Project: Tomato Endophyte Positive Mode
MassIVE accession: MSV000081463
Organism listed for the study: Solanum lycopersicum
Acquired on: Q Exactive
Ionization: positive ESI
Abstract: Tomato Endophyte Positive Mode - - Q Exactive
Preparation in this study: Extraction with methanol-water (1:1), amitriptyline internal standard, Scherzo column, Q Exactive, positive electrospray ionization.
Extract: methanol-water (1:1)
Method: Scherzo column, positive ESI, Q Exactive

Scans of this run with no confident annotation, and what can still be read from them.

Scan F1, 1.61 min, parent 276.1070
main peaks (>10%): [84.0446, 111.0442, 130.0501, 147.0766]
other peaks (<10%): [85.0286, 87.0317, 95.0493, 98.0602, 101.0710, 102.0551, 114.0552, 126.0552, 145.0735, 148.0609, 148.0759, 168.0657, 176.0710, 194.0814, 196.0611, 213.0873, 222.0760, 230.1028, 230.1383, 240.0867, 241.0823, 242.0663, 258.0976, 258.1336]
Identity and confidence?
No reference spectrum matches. Formula: undetermined. Losses from the precursor: C6H10O4 to 130.0501. Small ions: 168.0657 C8H10NO3+, 147.0766 C5H11N2O3+, 130.0501 C5H8NO3+, 111.0442 C6H7O2+, 102.0551 C4H8NO2+, 101.0710 C4H9N2O+, 95.0493 C6H7O+, 85.0286 C4H5O2+, 84.0446 C4H6NO+.

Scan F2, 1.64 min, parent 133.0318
main peaks (>10%): [74.0240, 85.0286 [C4H5O2+ loss of CH4S], 87.0265 [C4H7S+ loss of CH2O2], 133.0320 [C5H9O2S+ (precursor)]]
other peaks (<10%): [74.9902, 75.0266, 77.0059, 85.0109 [C4H5S+ loss of CH4O2], 87.0554, 87.0999, 88.0394, 91.0213, 105.0006 [C3H5O2S+ loss of C2H4], 105.0370 [C4H9OS+ loss of CO]]
Annotation?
C5H9O2S+; most likely C5H8O2S as [M+H]+. No structure assigned. (p = 0.89).
Candidates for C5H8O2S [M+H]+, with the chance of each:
31% 3-methylsulfanyloxolan-2-one, CSC1CCOC1=O
69% not listed

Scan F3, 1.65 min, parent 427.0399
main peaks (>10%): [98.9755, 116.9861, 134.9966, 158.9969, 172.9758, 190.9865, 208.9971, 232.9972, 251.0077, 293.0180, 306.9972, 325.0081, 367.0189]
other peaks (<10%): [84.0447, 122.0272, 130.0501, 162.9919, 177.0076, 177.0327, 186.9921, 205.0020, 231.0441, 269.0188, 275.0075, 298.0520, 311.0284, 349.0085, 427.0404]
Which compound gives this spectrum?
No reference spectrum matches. Formula candidates: C11H15N4O12S+ (95% of fragment height). Losses from the precursor: C2H4O2 to 367.0189, C6H8O6 to 251.0077. Small ions: 130.0501 C5H8NO3+.

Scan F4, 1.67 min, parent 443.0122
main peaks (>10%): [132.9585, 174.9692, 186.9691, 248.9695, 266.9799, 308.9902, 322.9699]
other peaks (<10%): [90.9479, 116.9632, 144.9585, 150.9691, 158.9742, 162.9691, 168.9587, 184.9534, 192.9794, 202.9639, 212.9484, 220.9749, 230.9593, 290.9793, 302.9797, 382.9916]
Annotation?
Likely inorganic or metal-containing ion. (p = 0.80)

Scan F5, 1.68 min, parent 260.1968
main peaks (>10%): [72.0811 [C4H10N+], 81.0338 [C5H5O+], 84.0810 [C5H10N+], 88.0395 [C3H6NO2+], 96.0446 [C5H6NO+], 97.0286 [C5H5O2+], 99.0442 [C5H7O2+], 101.0235 [C4H5O3+], 112.0395 [C5H6NO2+], 114.0552 [C5H8NO2+], 117.0548 [C5H9O3+], 122.0602 [C7H8NO+], 129.1024 [C6H13N2O+], 142.0502 [C6H8NO3+], 143.0580, 144.1021 [C7H14NO2+], 152.0346, 154.0502, 160.0608, 161.1287 [C7H17N2O2+ loss of C5H9NO], 166.0501, 185.0685, 194.0452, 200.0557, 212.0557, 214.0712, 242.0664, 260.1971 [C12H26N3O3+ (precursor)]]
Which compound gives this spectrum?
Composition C12H26N3O3+; not identified further. Likely class: Carboxylic acids and derivatives. (p = 1.00)

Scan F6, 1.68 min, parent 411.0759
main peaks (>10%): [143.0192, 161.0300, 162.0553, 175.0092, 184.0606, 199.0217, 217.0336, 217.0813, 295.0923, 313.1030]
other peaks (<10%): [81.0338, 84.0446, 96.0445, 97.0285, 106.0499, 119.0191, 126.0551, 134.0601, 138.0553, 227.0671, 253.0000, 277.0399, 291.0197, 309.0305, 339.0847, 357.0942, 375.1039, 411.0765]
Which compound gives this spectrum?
Ion formula probably C12H20NaO14+. Another ion of the same compound would help confirm this.

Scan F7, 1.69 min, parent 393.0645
main peaks (>10%): [199.0216 [C6H8NaO6+], 217.0325 [C6H10NaO7+], 375.0541 [C12H16NaO12+ loss of H2O], 393.0643 [C12H18NaO13+ (precursor)]]
other peaks (<10%): [119.0106, 286.0447, 357.0427]
Best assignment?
Tentatively Digalacturonate, O=C(O)C1OC(OC2C(C(=O)O)OC(O)C(O)C2O)C(O)C(O)C1O or a related isomer (C12H18O13, [M+Na]+). (p = 0.69).
Candidates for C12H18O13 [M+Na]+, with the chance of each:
69% Digalacturonate, O=C(O)C1OC(OC2C(C(=O)O)OC(O)C(O)C2O)C(O)C(O)C1O
6% O=CC(O)C(O)C(O)C(O)C(=O)OC(C=O)C(O)C(O)C(O)C(=O)O
25% not listed

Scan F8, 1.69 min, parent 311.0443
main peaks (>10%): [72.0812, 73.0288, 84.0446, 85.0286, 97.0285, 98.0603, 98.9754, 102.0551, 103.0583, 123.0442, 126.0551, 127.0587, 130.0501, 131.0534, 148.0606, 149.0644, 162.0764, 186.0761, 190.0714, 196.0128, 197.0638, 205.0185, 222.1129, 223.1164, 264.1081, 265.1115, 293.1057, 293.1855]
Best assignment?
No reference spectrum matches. Formula: undetermined. Small ions: 130.0501 C5H8NO3+, 126.0551 C6H8NO2+, 123.0442 C7H7O2+, 102.0551 C4H8NO2+, 98.0603 C5H8NO+, 97.0285 C5H5O2+, 85.0286 C4H5O2+, 84.0446 C4H6NO+, 73.0288 C3H5O2+, 72.0812 C4H10N+.

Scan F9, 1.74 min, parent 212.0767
main peaks (>10%): [71.0131 [C3H3O2+], 73.0286 [C3H5O2+], 81.0339 [C5H5O+], 85.0286 [C4H5O2+], 94.0651, 95.0491, 96.0446, 97.0286 [C5H5O2+], 101.0235 [C4H5O3+], 111.0204, 120.0444, 122.0239, 122.0603, 124.0398, 125.0176, 134.0229, 138.0551, 152.0345, 166.0503, 194.0457, 203.0225]
other peaks (<10%): [98.0602, 102.0150, 120.0254, 141.0180 [C6H5O4+ loss of H9NO3], 152.0707, 185.0136, 194.0816]
Annotation?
Ion formula probably C6H14NO7+. A better scan would help confirm this. (p = 0.74)

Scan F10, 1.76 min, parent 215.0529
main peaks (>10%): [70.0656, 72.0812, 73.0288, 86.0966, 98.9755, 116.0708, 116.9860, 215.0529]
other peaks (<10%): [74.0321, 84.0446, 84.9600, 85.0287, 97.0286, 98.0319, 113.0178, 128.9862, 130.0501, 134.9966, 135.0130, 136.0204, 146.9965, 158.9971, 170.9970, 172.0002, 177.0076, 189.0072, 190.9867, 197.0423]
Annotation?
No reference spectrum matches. Formula candidates: C5H15N2O3S2+ (53% of fragment height). Losses from the precursor: H2O to 197.0423. Small ions: 85.0287 C4H5O2+, 84.0446 C4H6NO+, 73.0288 C3H5O2+.

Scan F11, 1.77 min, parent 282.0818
main peaks (>10%): [81.0338 [C5H5O+], 84.0446 [C4H6NO+], 88.0395 [C3H6NO2+], 89.0421, 97.0285 [C5H5O2+], 106.0500 [C3H8NO3+], 121.0649 [C8H9O+], 130.0501 [C5H8NO3+], 138.0552 [C7H8NO2+], 171.0528 [C7H9NO4+•], 184.0608 [C8H10NO4+ loss of CH6O5], 246.0606 [C9H12NO7+ loss of 2 H2O], 246.0804]
other peaks (<10%): [93.0700 [C7H9+], 102.0550 [C4H8NO2+], 110.0602 [C6H8NO+], 122.0602 [C7H8NO+], 133.0320, 144.0658 [C6H10NO3+], 162.0765 [C6H12NO4+], 172.0607 [C7H10NO4+], 182.0451 [C8H8NO4+], 190.0711 [C7H12NO5+ loss of C2H4O4], 200.0556 [C8H10NO5+ loss of CH6O4], 202.0712 [C8H12NO5+ loss of CH4O4], 228.0505 [C9H10NO6+ loss of 3 H2O], 264.0707 [C9H14NO8+ loss of H2O], 264.0914]
Identity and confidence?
Ion formula probably C9H16NO9+. (p = 0.70).
Candidates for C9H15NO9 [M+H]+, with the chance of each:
9% O=C(O)C(CO)NC(=O)C1OC(O)C(O)C(O)C1O (in silico)
4% O=CC(O)C(O)C(O)C(O)C(=O)NC(CO)C(=O)O (in silico)
87% not listed

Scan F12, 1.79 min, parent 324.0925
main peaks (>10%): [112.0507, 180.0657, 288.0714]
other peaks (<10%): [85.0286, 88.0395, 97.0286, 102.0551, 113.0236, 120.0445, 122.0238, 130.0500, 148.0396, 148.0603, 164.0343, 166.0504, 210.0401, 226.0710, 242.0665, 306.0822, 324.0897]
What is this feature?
Composition C11H18NO10+; not identified further. A better scan would help confirm this.

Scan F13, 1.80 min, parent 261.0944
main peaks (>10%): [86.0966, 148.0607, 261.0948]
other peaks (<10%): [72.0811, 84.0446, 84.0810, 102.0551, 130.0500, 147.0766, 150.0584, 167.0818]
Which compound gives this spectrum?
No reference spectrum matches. Formula: undetermined. Small ions: 130.0500 C5H8NO3+, 86.0966 C5H12N+, 84.0446 C4H6NO+.

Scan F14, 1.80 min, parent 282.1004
main peaks (>10%): [81.0338 [C5H5O+], 84.0446 [C4H6NO+], 88.0395 [C3H6NO2+], 89.0421 [C4H9S+], 97.0285 [C5H5O2+], 106.0500 [C3H8NO3+], 121.0649 [C8H9O+], 130.0500 [C5H8NO3+], 133.0319 [C5H9O2S+], 138.0552 [C7H8NO2+], 171.0529 [C7H9NO4+•], 172.0607 [C7H10NO4+], 184.0610 [C8H10NO4+ loss of C2H10O2S], 190.0710 [C7H12NO5+ loss of C3H8OS], 246.0603, 246.0803 [C10H16NO4S+ loss of 2 H2O], 264.0908 [C10H18NO5S+ loss of H2O], 282.1008 [C10H20NO6S+ (precursor)]]
other peaks (<10%): [93.0701 [C7H9+], 102.0551 [C4H8NO2+], 110.0603 [C6H8NO+], 122.0602 [C7H8NO+], 144.0659 [C6H10NO3+], 200.0556 [C8H10NO5+ loss of C2H10OS], 200.0744 [C9H14NO2S+ loss of CH6O4], 228.0505, 228.0700 [C10H14NO3S+ loss of 3 H2O], 264.0699]
Identity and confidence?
Ion formula probably C10H20NO6S+. (p = 0.53).
Candidates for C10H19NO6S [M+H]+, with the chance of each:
12% CSCCCNC(=O)C1OC(O)C(O)C(O)C1O (in silico)
88% not listed

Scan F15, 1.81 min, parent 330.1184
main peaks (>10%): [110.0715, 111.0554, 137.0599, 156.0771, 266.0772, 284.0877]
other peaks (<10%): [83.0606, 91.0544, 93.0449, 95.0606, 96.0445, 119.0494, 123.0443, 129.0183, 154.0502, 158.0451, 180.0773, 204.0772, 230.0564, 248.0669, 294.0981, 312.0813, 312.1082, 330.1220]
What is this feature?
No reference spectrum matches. Formula: undetermined. Small ions: 156.0771 C6H10N3O2+, 111.0554 C5H7N2O+, 110.0715 C5H8N3+, 96.0445 C5H6NO+, 95.0606 C5H7N2+, 91.0544 C7H7+, 83.0606 C4H7N2+.

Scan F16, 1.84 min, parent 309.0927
main peaks (>10%): [81.0337 [C5H5O+], 87.0555 [C3H7N2O+], 95.0493 [C6H7O+], 96.0445 [C5H6NO+], 97.0285 [C5H5O2+], 108.0445 [C6H6NO+], 116.0345 [C4H6NO3+], 122.0602 [C7H8NO+], 133.0610 [C4H9N2O3+], 141.0184 [C6H5O4+], 150.0552 [C8H8NO2+], 152.0345 [C7H6NO3+], 165.0663 [C8H9N2O2+], 166.0502 [C8H8NO3+], 194.0451 [C9H8NO4+], 209.0560 [C9H9N2O4+], 210.0400 [C9H8NO5+ loss of CH9NO4], 211.0717 [C9H11N2O4+ loss of CH6O5], 255.0613 [C10H11N2O6+ loss of 3 H2O], 273.0719 [C10H13N2O7+ loss of 2 H2O], 291.0831 [C10H15N2O8+ loss of H2O], 309.0923 [C10H17N2O9+ (precursor)]]
other peaks (<10%): [85.0286 [C4H5O2+], 122.0238 [C6H4NO2+], 130.0500 [C5H8NO3+], 148.0394 [C8H6NO2+], 175.0713 [C6H11N2O4+], 256.0453 [C10H10NO7+ loss of 2 H2O + NH3]]
What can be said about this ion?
C10H17N2O9+; most likely C10H16N2O9 as [M+H]+. No structure assigned. (p = 0.72).
Candidates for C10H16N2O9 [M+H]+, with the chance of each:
15% NC(=O)CC(NC(=O)C1OC(O)C(O)C(O)C1O)C(=O)O (in silico)
85% not listed

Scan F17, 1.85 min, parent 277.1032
main peaks (>10%): [84.0446 [C4H6NO+], 102.0551 [C4H8NO2+], 115.0391 [C5H7O3+], 130.0500 [C5H8NO3+], 148.0606 [C5H10NO4+], 168.0658 [C8H10NO3+]]
other peaks (<10%): [85.0286 [C4H5O2+], 87.0442 [C4H7O2+], 196.0606, 214.0713 [C9H12NO5+ loss of CH5NO2], 260.0765 [C10H14NO7+ loss of NH3], 277.1027 [C10H17N2O7+ (precursor)]]
Which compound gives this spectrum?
[M+H]+ of C10H16N2O7, probably .gamma.-Glutamyl-L-glutamic Acid, NC(CCC(=O)NC(CCC(=O)O)C(=O)O)C(=O)O. Likely class: Carboxylic acids and derivatives. (p = 0.83).
Candidates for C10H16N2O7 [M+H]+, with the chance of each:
83% .gamma.-Glutamyl-L-glutamic Acid, NC(CCC(=O)NC(CCC(=O)O)C(=O)O)C(=O)O
5% Glu-glu, NC(CCC(=O)O)C(=O)NC(CCC(=O)O)C(=O)O
12% not listed

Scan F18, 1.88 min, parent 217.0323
main peaks (>10%): [72.0811, 109.0478, 125.0712, 171.0766, 199.0216 [C6H8NaO6+ loss of H2O], 217.0328 [C6H10NaO7+ (precursor)]]
other peaks (<10%): [70.0292, 70.0657, 73.0287 [C3H5O2+], 81.0337 [C5H5O+], 84.0447, 84.0811, 85.0286 [C4H5O2+], 86.0969, 88.0396, 91.0542, 97.0289 [C5H5O2+], 108.0446, 116.0710, 119.0188, 127.0387, 130.0499, 141.0664, 154.0504, 155.0536, 181.0111, 198.1129, 200.1285]
What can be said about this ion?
C6H10NaO7+; most likely C6H10O7 as [M+Na]+. No structure assigned. (p = 0.89).
Candidates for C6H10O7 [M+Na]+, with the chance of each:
19% Glucuronic acid, O=C(O)C1OC(O)C(O)C(O)C1O
12% 2,3,4,5-tetrahydroxy-6-oxohexanoic acid, O=CC(O)C(O)C(O)C(O)C(=O)O
69% not listed

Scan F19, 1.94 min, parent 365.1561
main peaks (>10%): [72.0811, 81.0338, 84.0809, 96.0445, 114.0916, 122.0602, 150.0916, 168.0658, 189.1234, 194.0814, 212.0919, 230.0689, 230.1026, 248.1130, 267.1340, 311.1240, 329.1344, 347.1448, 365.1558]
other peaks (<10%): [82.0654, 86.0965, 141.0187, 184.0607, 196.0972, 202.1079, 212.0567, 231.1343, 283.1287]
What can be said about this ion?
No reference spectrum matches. Formula: undetermined. Losses from the precursor: H2O to 347.1448, 2 H2O to 329.1344, 3 H2O to 311.1240, C6H8O6 to 189.1234. Small ions: 168.0658 C8H10NO3+, 150.0916 C9H12NO+, 122.0602 C7H8NO+, 114.0916 C6H12NO+, 96.0445 C5H6NO+, 86.0965 C5H12N+, 84.0809 C5H10N+, 82.0654 C5H8N+, 81.0338 C5H5O+, 72.0811 C4H10N+.
